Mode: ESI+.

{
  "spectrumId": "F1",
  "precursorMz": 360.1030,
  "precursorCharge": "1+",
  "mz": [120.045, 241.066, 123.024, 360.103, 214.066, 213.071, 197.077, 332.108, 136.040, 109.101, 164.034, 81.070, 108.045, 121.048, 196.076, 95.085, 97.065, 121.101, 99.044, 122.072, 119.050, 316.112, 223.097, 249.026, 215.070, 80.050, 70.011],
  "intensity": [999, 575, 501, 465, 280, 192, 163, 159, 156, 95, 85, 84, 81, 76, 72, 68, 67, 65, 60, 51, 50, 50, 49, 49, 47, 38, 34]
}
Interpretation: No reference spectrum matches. Formula: undetermined. Precursor loses CO to 332.108. Fragments with one fitting formula: 109.101 C8H13+, 108.045 C6H6NO+, 97.065 C6H9O+, 95.085 C7H11+, 81.070 C6H9+. RT 5.0 min.

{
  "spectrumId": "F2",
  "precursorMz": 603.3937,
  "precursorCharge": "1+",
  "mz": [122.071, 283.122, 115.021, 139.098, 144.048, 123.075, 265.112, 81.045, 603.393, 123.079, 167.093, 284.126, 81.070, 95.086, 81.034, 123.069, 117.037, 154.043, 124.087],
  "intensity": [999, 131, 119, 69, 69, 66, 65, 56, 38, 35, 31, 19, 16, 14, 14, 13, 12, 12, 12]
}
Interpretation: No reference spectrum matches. Formula: undetermined. Fragments with one fitting formula: 139.098 C6H11N4+, 122.071 C6H8N3+, 81.045 C4H5N2+. RT 5.1 min.

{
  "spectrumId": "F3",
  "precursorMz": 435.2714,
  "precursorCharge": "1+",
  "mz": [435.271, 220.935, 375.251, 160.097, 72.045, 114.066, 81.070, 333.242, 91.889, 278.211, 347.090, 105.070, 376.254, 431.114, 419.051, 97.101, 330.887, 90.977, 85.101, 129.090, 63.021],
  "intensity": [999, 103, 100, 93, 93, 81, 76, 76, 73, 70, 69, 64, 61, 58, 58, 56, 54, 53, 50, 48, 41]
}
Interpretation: Ion formula probably C23H40NaO6+. This scan alone may not settle the call. RT 5.1 min.

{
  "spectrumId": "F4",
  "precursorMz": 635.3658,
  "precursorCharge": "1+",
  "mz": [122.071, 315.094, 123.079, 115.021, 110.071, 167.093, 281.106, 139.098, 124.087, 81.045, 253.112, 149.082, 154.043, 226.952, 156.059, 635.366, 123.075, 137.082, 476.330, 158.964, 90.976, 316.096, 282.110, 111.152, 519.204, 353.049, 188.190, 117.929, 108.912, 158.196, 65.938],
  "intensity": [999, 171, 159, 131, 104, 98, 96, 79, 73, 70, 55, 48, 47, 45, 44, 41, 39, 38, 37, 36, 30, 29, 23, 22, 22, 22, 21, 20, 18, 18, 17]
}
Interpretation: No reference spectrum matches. Formula: undetermined. Fragments with one fitting formula: 167.093 C7H11N4O+, 139.098 C6H11N4+, 124.087 C6H10N3+, 122.071 C6H8N3+, 110.071 C5H8N3+. RT 5.2 min.

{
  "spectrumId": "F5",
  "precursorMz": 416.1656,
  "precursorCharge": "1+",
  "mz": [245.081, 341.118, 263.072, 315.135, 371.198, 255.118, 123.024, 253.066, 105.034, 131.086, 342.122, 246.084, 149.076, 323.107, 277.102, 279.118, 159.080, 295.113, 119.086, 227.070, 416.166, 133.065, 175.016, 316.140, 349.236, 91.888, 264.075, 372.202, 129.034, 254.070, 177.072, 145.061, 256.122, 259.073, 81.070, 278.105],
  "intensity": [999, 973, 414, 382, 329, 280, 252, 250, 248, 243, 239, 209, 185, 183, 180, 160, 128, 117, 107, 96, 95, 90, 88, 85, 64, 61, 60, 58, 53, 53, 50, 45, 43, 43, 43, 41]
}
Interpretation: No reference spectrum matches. Formula: undetermined. Fragments with one fitting formula: 131.086 C10H11+, 119.086 C9H11+. RT 5.2 min.

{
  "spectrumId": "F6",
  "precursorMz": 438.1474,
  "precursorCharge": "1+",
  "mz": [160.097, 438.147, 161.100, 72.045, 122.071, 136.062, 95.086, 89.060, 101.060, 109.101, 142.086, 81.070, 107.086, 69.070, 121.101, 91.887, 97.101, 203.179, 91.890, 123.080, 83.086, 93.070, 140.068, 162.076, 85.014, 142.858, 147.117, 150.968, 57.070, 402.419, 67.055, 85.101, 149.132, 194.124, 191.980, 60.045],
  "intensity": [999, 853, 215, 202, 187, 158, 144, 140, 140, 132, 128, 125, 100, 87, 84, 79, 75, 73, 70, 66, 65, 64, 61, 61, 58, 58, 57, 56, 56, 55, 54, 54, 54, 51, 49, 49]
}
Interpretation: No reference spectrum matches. Tentative formulas, best first: C15H28N5O6S2+, score 0.19. Fragments with one fitting formula: 160.097 C7H14NO3+, 136.062 C5H6N5+, 122.071 C6H8N3+, 95.086 C7H11+, 72.045 C3H6NO+. RT 5.2 min.

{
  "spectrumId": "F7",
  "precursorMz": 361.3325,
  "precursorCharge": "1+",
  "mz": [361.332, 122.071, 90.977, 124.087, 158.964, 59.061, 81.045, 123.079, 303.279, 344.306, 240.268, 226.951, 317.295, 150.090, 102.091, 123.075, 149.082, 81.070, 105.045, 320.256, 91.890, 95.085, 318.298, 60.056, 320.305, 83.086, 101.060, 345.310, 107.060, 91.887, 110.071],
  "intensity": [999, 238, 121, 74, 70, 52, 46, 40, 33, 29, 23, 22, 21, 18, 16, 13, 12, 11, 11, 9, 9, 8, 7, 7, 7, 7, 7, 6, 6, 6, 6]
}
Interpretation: Fragment formulas: 124.087 C6H10N3+, 122.071 C6H8N3+. Ion formula probably C22H41N4+. RT 5.2 min.

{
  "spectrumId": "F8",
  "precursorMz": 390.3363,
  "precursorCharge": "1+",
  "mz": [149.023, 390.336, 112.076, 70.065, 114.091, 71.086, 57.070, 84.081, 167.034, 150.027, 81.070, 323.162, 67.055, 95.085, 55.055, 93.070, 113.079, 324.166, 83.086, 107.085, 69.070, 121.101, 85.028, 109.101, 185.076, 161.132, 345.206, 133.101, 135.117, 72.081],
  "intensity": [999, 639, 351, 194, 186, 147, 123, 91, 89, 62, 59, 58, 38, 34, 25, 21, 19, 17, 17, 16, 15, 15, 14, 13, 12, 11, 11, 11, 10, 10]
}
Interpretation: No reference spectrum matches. Formula: undetermined. Fragments with one fitting formula: 114.091 C6H12NO+, 112.076 C6H10NO+, 71.086 C5H11+, 70.065 C4H8N+, 57.070 C4H9+. RT 5.3 min.

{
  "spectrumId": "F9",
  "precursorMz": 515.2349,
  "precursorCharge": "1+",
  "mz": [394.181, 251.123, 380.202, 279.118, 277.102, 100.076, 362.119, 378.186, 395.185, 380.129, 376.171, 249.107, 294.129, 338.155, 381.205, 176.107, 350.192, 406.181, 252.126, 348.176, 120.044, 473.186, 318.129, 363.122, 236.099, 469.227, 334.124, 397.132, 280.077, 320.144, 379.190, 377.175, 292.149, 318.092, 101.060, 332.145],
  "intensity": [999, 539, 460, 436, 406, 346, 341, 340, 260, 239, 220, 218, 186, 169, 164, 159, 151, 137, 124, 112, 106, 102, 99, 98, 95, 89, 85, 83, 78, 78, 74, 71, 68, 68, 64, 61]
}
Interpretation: Likely formula C31H31FN2O4 ([M+H]+, ion C31H32FN2O4+). This scan alone may not settle the call. RT 5.3 min.
Possible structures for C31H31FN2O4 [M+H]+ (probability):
- CC(C)c1c(C(=O)Nc2ccc(O)cc2)c(-c2ccccc2)c(-c2ccc(F)cc2)n1CCCCC(=O)O (in silico), p=12%
- something else, p=88%

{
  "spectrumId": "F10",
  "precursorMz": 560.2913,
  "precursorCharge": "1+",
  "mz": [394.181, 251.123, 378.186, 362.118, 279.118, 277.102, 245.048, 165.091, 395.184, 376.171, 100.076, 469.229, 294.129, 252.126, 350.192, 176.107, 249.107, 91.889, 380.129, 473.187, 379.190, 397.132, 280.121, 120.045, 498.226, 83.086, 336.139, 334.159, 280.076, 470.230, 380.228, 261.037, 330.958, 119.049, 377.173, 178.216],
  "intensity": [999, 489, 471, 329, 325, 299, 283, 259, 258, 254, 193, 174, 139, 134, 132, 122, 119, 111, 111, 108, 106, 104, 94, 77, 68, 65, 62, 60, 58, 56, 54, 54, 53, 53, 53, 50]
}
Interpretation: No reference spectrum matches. Formula: undetermined. Precursor loses C3H9NO2 to 469.229. Fragments with one fitting formula: 100.076 C5H10NO+, 83.086 C6H11+. RT 5.3 min.

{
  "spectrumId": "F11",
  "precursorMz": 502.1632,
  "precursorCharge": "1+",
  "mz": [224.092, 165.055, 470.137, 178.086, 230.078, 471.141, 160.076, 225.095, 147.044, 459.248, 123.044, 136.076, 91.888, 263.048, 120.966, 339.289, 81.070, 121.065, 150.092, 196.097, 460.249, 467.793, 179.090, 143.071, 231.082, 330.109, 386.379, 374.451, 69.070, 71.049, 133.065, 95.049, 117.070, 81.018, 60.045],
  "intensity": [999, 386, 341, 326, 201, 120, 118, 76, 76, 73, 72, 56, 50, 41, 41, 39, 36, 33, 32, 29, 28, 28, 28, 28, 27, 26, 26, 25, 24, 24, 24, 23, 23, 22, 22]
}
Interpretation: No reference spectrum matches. Formula: undetermined. Precursor loses CH4O to 470.137. Fragments with one fitting formula: 136.076 C8H10NO+, 123.044 C7H7O2+. RT 5.4 min.

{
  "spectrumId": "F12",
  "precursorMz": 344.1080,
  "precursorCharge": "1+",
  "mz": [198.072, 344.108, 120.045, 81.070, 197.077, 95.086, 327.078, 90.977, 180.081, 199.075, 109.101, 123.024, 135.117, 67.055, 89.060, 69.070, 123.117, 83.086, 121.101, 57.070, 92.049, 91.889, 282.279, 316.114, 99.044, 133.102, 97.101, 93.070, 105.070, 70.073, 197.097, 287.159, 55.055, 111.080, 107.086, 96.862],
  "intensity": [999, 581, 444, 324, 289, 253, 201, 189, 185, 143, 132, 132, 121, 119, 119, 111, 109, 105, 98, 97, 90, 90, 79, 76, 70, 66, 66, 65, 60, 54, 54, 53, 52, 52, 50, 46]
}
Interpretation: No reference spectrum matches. Tentative formulas, best first: C13H18N3O8+, score 0.69. Top candidate: [M+H]+ of C13H17N3O8. Assuming C13H18N3O8+: main product ions: 198.072 C4H12N3O6+, 120.045 C7H6NO+. RT 5.4 min.

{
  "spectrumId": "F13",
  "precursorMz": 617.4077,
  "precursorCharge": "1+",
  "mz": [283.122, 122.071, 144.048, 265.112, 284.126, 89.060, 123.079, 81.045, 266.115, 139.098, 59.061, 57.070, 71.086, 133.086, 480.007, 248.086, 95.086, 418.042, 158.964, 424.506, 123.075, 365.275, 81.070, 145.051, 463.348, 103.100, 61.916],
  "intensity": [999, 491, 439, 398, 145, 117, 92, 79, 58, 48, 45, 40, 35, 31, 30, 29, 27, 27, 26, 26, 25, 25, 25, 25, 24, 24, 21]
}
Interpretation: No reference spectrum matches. Formula: undetermined. Fragments with one fitting formula: 122.071 C6H8N3+, 89.060 C4H9O2+, 81.045 C4H5N2+. RT 5.5 min.

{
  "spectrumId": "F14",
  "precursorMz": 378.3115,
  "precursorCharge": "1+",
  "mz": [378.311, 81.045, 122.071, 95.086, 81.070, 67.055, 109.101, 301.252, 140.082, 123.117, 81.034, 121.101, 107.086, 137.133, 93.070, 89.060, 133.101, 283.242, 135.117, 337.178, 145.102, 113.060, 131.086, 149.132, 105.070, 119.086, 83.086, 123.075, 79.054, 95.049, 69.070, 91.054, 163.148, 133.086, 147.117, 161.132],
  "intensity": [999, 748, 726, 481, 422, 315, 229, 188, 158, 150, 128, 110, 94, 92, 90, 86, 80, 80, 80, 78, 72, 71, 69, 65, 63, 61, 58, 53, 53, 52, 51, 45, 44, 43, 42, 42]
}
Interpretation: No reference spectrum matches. Tentative formulas, best first: C22H40N3O2+, score 0.61. Top candidate: [M+H]+ of C22H39N3O2. Assuming C22H40N3O2+: assigned ions: 122.071 C6H8N3+, 95.086 C7H11+, 81.070 C6H9+, 81.045 C4H5N2+. RT 5.5 min.

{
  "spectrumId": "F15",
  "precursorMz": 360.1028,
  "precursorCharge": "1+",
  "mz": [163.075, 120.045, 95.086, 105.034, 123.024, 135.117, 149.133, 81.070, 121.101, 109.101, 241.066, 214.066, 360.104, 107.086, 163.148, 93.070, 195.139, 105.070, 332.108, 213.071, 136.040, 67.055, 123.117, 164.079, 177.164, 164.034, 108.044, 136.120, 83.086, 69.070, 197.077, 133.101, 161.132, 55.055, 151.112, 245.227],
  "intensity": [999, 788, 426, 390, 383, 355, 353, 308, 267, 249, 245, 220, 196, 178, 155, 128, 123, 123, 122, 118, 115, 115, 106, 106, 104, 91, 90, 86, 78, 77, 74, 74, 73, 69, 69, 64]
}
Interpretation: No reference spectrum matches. Tentative formulas, best first: C20H19NNaO2S+, score 0.17. Precursor loses CO to 332.108. Fragments with one fitting formula: 149.133 C11H17+, 135.117 C10H15+, 121.101 C9H13+, 95.086 C7H11+, 81.070 C6H9+. RT 5.6 min.

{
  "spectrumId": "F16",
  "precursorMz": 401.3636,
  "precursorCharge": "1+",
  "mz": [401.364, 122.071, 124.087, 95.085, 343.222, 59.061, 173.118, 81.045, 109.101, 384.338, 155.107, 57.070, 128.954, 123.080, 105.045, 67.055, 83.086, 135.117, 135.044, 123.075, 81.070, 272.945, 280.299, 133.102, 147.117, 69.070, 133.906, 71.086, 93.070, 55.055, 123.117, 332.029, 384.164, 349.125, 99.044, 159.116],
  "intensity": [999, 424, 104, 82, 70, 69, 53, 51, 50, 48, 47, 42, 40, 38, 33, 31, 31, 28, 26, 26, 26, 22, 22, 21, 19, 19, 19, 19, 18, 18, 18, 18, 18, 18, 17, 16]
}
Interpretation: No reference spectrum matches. Tentative formulas, best first: C25H45N4+, score 0.87. Top candidate: [M+H]+ of C25H44N4. Precursor loses NH3 to 384.338. Fragments with one fitting formula: 124.087 C6H10N3+, 122.071 C6H8N3+, 95.085 C7H11+, 59.061 C2H7N2+. RT 5.7 min.

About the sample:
Organism or sample type: Homo sapiens
Mass spectrometer: Q Exactive
Preparation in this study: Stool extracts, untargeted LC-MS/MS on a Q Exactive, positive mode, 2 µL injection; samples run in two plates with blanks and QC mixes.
Method: positive mode, Q Exactive
Material: stool
Clinical group: schizophrenia
Title: Schizophrenia and aging study
Keywords: Metabolomics, Stool, LC/MS
